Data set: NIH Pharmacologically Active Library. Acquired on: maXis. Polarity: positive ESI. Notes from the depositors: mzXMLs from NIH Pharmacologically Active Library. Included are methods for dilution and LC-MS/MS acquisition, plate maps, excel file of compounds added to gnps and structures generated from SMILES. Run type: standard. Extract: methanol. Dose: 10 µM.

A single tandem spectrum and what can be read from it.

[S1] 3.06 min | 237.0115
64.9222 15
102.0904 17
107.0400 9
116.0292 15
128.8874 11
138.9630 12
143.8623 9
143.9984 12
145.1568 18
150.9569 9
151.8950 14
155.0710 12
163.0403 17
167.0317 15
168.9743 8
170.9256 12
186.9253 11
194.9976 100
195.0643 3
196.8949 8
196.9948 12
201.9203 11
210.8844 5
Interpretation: [M+H]+ of C5H8N4O3S2; best candidate, uncertain: Methazolamide, CC(=O)N=c1sc(S(N)(=O)=O)nn1C.
Fragment ions: 168.9743 = C2H5N2O3S2+ (C3H4N2 lost)
Structure candidates for C5H8N4O3S2 [M+H]+, most likely first: Methazolamide, CC(=O)N=c1sc(S(N)(=O)=O)nn1C, p=62% | CC(=O)Nc1sc(S([NH-])(=O)=O)n[n+]1C, p=8% | something else, p=30%
